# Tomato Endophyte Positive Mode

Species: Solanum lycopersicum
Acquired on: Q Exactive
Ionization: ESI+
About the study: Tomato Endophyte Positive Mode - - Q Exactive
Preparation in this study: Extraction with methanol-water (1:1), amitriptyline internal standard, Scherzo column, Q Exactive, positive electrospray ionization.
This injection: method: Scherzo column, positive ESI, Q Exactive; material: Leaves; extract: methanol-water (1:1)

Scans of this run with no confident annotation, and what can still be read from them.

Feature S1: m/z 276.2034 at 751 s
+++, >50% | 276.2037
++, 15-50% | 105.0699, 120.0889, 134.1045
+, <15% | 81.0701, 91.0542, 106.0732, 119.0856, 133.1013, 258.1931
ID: Best ion formula, uncertain: C18H27O2+. The selected precursor is its M+1 isotope peak.

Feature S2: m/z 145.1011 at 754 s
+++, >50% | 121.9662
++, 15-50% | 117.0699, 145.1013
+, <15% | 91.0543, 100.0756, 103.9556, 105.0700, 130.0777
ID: The ion is C11H13+.

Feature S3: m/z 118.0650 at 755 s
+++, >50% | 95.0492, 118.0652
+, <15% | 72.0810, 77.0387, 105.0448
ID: Best ion formula, uncertain: C8H8N+.

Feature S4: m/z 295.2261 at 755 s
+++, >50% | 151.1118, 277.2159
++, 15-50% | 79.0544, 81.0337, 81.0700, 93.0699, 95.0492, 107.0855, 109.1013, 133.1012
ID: A weak lead: FA 18:3;O, C18H30O3, [M+H]+. Confidence 0.55.
Assigned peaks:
- 79.0544: C6H7+
- 81.0337: C5H5O+
- 81.0700: C6H9+
- 93.0699: C7H9+
- 95.0492: C6H7O+
- 107.0855: C8H11+
- 109.1013: C8H13+
- 133.1012: C10H13+
- 151.1118: C10H15O+
- 277.2159: C18H29O2+ loss of H2O

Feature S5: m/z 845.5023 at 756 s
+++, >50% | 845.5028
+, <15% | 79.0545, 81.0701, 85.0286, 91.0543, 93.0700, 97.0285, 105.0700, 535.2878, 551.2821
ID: Small ions: 105.0700 C8H9+, 97.0285 C5H5O2+, 93.0700 C7H9+, 91.0543 C7H7+, 85.0286 C4H5O2+, 81.0701 C6H9+, 79.0545 C6H7+. Often a marker: 91.0543 (benzyl or tropylium); isomers are possible. Formula: undetermined. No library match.

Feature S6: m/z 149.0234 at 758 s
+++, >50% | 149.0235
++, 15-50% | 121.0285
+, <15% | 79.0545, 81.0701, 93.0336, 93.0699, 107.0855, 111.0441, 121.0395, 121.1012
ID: The ion is C8H5O3+.

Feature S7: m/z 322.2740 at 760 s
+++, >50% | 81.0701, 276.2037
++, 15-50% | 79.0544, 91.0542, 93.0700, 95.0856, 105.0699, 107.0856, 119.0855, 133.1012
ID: The ion is C20H36NO2+. Confidence 1.00.
Assigned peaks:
- 79.0544: C6H7+
- 81.0701: C6H9+
- 91.0542: C7H7+
- 93.0700: C7H9+
- 95.0856: C7H11+
- 105.0699: C8H9+
- 107.0856: C8H11+
- 119.0855: C9H11+
- 133.1012: C10H13+

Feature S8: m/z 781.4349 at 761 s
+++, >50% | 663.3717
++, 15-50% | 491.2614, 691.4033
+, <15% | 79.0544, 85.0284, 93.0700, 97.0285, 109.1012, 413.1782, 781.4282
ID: Small ions: 109.1012 C8H13+, 97.0285 C5H5O2+, 93.0700 C7H9+, 85.0284 C4H5O2+. Formula: undetermined. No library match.

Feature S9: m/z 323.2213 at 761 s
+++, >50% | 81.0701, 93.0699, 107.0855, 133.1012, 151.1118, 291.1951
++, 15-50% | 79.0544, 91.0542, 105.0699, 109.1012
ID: A weak lead: FA 18:4;O2 methyl ester, C19H30O4, [M+H]+. Confidence 0.51.
Assigned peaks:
- 79.0544: C6H7+
- 81.0701: C6H9+
- 91.0542: C7H7+
- 93.0699: C7H9+
- 105.0699: C8H9+
- 107.0855: C8H11+
- 109.1012: C8H13+
- 133.1012: C10H13+
- 151.1118: C10H15O+
- 291.1951: C18H27O3+ loss of CH4O

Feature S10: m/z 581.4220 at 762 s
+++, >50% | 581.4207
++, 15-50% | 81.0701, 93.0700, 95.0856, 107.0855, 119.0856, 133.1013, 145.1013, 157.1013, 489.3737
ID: Tentative formulas, best first: C37H57O5+ 0.59. Under C37H57O5+: main product ions: 489.3737 C34H49O2+, 157.1013 C12H13+, 145.1013 C11H13+, 133.1013 C10H13+, 119.0856 C9H11+, 107.0855 C8H11+, 95.0856 C7H11+, 93.0700 C7H9+, 81.0701 C6H9+. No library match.

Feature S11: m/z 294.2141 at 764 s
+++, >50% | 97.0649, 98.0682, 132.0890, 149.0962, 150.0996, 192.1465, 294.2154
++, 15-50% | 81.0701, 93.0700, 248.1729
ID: The ion is C18H29O3+. The selected precursor is its M+1 isotope peak.

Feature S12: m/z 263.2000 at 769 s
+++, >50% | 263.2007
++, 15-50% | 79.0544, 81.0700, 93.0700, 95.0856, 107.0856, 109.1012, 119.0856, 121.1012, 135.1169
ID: A weak lead: FA 17:3;O, C17H28O3, [M+H-H2O]+. Confidence 0.54.
Assigned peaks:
- 79.0544: C6H7+
- 81.0700: C6H9+
- 93.0700: C7H9+
- 95.0856: C7H11+
- 107.0856: C8H11+
- 109.1012: C8H13+
- 119.0856: C9H11+
- 121.1012: C9H13+
- 135.1169: C10H15+
- 263.2007: C17H27O2+ (precursor)

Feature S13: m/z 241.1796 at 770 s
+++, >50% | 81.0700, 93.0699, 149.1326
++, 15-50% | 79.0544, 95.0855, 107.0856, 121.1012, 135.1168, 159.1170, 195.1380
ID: A weak lead: FA 12:2;O ethyl ester, C14H24O3, [M+H]+. Confidence 0.58.
Assigned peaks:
- 79.0544: C6H7+
- 81.0700: C6H9+
- 93.0699: C7H9+
- 95.0855: C7H11+
- 107.0856: C8H11+
- 121.1012: C9H13+
- 135.1168: C10H15+
- 149.1326: C11H17+ loss of C3H8O3
- 159.1170: C12H15+ loss of C2H10O3
- 195.1380: C12H19O2+ loss of C2H6O

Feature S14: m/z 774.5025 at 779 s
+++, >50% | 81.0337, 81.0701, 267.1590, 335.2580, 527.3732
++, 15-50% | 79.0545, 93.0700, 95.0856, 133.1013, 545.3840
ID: Best ion formula, uncertain: C40H72NO13+. Another ion of the same compound would help confirm this. Confidence 0.61.
Assigned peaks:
- 79.0545: C6H7+
- 81.0337: C5H5O+
- 81.0701: C6H9+
- 93.0700: C7H9+
- 95.0856: C7H11+
- 133.1013: C10H13+
- 267.1590: C15H23O4+
- 335.2580: C21H35O3+

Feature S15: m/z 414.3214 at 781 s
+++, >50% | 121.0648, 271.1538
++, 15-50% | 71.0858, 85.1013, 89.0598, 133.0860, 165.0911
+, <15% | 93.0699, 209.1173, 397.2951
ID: Likely formula C23H40O5 ([M+NH4]+, ion C23H44NO5+). Confidence 0.99.
Possible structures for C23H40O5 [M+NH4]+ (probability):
- CCCCCCC(C)(C)c1ccc(OCCOCCOCCOCCO)cc1 (30%)
- something else (70%)
Assigned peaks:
- 71.0858: C5H11+
- 85.1013: C6H13+
- 93.0699: C7H9+
- 121.0648: C8H9O+
- 165.0911: C10H13O2+
- 209.1173: C12H17O3+
- 271.1538: C14H23O5+
- 397.2951: C23H41O5+ loss of NH3

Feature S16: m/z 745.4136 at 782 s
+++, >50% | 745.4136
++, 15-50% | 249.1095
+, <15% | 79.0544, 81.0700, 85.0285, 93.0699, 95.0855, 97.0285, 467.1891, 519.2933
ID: Best ion formula, uncertain: C39H62NaO12+. Confidence 0.59.
Assigned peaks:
- 79.0544: C6H7+
- 81.0700: C6H9+
- 85.0285: C4H5O2+
- 93.0699: C7H9+
- 95.0855: C7H11+
- 97.0285: C5H5O2+
- 249.1095: C12H18NaO4+
- 467.1891: C21H32NaO10+
- 745.4136: C39H62NaO12+ (precursor)

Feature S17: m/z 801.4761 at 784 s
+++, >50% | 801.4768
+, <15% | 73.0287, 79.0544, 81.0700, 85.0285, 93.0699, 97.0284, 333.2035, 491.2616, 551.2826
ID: Likely formula C43H70O12 ([M+Na]+, ion C43H70NaO12+). Confidence 0.74.
Assigned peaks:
- 73.0287: C3H5O2+
- 79.0544: C6H7+
- 81.0700: C6H9+
- 85.0285: C4H5O2+
- 93.0699: C7H9+
- 97.0284: C5H5O2+
- 333.2035: C18H30NaO4+
- 491.2616: C25H40NaO8+
- 551.2826: C27H44NaO10+
- 801.4768: C43H70NaO12+ (precursor)

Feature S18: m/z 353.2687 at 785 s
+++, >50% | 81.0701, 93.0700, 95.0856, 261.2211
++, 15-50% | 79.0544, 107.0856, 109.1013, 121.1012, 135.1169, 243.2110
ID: A weak lead: MG 18:3, C21H36O4, [M+H]+. Confidence 0.57.
Assigned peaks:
- 79.0544: C6H7+
- 81.0701: C6H9+
- 93.0700: C7H9+
- 95.0856: C7H11+
- 107.0856: C8H11+
- 109.1013: C8H13+
- 121.1012: C9H13+
- 135.1169: C10H15+
- 243.2110: C18H27+
- 261.2211: C18H29O+ loss of C3H8O3

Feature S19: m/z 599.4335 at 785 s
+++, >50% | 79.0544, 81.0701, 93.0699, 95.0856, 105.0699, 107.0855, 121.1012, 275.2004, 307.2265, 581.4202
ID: Small ions: 121.1012 C9H13+, 107.0855 C8H11+, 105.0699 C8H9+, 95.0856 C7H11+, 93.0699 C7H9+, 81.0701 C6H9+, 79.0544 C6H7+. Tentative formulas, best first: C34H63O6S+ 0.23. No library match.

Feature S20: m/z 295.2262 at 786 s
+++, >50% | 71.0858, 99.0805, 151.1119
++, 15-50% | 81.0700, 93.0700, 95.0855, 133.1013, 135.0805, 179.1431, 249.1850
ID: Likely formula C18H30O3 ([M+H]+, ion C18H31O3+). A better scan would help confirm this. Confidence 0.87.
Possible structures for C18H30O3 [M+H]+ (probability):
- 8-(5-hexylfuran-2-yl)octanoic acid, CCCCCCc1ccc(CCCCCCCC(=O)O)o1 (22%)
- something else (78%)
Assigned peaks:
- 71.0858: C5H11+
- 81.0700: C6H9+
- 93.0700: C7H9+
- 95.0855: C7H11+
- 99.0805: C6H11O+
- 133.1013: C10H13+
- 135.0805: C9H11O+
- 151.1119: C10H15O+
- 179.1431: C12H19O+
- 249.1850: C16H25O2+ loss of C2H6O

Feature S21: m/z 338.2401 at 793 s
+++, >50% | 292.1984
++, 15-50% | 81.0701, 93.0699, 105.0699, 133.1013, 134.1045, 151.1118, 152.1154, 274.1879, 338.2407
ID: The ion is C20H33O4+. The selected precursor is its M+1 isotope peak.

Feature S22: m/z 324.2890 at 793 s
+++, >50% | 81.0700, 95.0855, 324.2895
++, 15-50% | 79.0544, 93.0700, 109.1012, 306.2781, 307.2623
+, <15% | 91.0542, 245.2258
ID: Likely formula C20H37NO2 ([M+H]+, ion C20H38NO2+). Confidence 0.97.
Assigned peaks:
- 79.0544: C6H7+
- 81.0700: C6H9+
- 91.0542: C7H7+
- 93.0700: C7H9+
- 95.0855: C7H11+
- 109.1012: C8H13+
- 245.2258: C18H29+ loss of C2H9NO2
- 306.2781: C20H36NO+ loss of H2O
- 307.2623: C20H35O2+ loss of NH3
- 324.2895: C20H38NO2+ (precursor)

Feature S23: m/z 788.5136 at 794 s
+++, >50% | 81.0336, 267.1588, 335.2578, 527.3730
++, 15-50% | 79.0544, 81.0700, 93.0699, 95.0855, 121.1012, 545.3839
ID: Small ions: 121.1012 C9H13+, 95.0855 C7H11+, 93.0699 C7H9+, 81.0700 C6H9+, 81.0336 C5H5O+, 79.0544 C6H7+. Formula: undetermined. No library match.

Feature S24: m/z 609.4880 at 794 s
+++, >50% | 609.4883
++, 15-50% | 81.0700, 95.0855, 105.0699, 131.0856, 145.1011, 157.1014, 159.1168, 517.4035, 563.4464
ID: Best ion formula, uncertain: C40H65O4+. A better scan would help confirm this. Confidence 0.72.
Assigned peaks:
- 81.0700: C6H9+
- 95.0855: C7H11+
- 105.0699: C8H9+
- 131.0856: C10H11+
- 145.1011: C11H13+
- 157.1014: C12H13+
- 159.1168: C12H15+
- 563.4464: C38H59O3+ loss of C2H6O
- 609.4883: C40H65O4+ (precursor)

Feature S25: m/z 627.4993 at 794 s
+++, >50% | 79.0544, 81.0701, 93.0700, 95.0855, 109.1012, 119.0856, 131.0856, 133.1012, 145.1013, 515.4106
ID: Best ion formula, uncertain: C40H67O5+.
Assigned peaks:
- 79.0544: C6H7+
- 81.0701: C6H9+
- 93.0700: C7H9+
- 95.0855: C7H11+
- 109.1012: C8H13+
- 119.0856: C9H11+
- 131.0856: C10H11+
- 133.1012: C10H13+
- 145.1013: C11H13+
- 515.4106: C33H55O4+

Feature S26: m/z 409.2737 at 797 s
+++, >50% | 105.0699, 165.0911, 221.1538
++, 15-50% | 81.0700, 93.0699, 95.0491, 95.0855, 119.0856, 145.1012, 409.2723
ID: Likely formula C27H36O3 ([M+H]+, ion C27H37O3+). Likely class: Prenol lipids. Confidence 0.82.
Possible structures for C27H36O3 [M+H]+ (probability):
- Apo-10'-violaxanthal, CC(C=CC=O)=CC=CC=C(C)C=CC=C(C)C=CC12OC1(C)CC(O)CC2(C)C (23%)
- CC(C=CC=O)=CC=CC=C(C)C=CC=C(C)C1C=C2C(C)(C)CC(O)CC2(C)O1 (in silico) (5%)
- CC(=O)CCCC(C)(C)C(=O)C=CC(C)=CC=CC(C)=CC=CC=C(C)C=CC=O (3%)
- something else (69%)
Assigned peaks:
- 81.0700: C6H9+
- 93.0699: C7H9+
- 95.0491: C6H7O+
- 95.0855: C7H11+
- 105.0699: C8H9+
- 119.0856: C9H11+
- 145.1012: C11H13+
- 165.0911: C10H13O2+
- 221.1538: C14H21O2+
- 409.2723: C27H37O3+ (precursor)

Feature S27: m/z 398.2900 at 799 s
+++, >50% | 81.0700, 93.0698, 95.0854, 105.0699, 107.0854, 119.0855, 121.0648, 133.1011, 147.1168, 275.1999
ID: Likely formula C22H36O5 ([M+NH4]+, ion C22H40NO5+). Confidence 0.85.
Assigned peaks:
- 81.0700: C6H9+
- 93.0698: C7H9+
- 95.0854: C7H11+
- 105.0699: C8H9+
- 107.0854: C8H11+
- 119.0855: C9H11+
- 121.0648: C8H9O+
- 133.1011: C10H13+
- 147.1168: C11H15+

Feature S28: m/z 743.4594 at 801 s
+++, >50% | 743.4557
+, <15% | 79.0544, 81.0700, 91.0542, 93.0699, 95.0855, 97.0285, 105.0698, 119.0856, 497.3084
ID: Small ions: 119.0856 C9H11+, 105.0698 C8H9+, 97.0285 C5H5O2+, 95.0855 C7H11+, 93.0699 C7H9+, 91.0542 C7H7+, 81.0700 C6H9+, 79.0544 C6H7+. Often a marker: 91.0542 (benzyl or tropylium); isomers are possible. Tentative formulas, best first: C40H63N4O9+ 0.27. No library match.

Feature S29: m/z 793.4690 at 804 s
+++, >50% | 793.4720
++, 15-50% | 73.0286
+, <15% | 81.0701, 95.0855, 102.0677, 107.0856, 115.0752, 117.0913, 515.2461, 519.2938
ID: Small ions: 117.0913 C6H13O2+, 115.0752 C6H11O2+, 107.0856 C8H11+, 95.0855 C7H11+, 81.0701 C6H9+, 73.0286 C3H5O2+. Formula: undetermined. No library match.

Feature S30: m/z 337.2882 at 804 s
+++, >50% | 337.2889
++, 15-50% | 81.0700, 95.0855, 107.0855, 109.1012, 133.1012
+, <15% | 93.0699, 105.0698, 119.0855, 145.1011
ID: Best ion formula, uncertain: C25H37+. Confidence 0.77.
Assigned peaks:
- 81.0700: C6H9+
- 93.0699: C7H9+
- 95.0855: C7H11+
- 105.0698: C8H9+
- 107.0855: C8H11+
- 109.1012: C8H13+
- 119.0855: C9H11+
- 133.1012: C10H13+
- 145.1011: C11H13+
- 337.2889: C25H37+ (precursor)
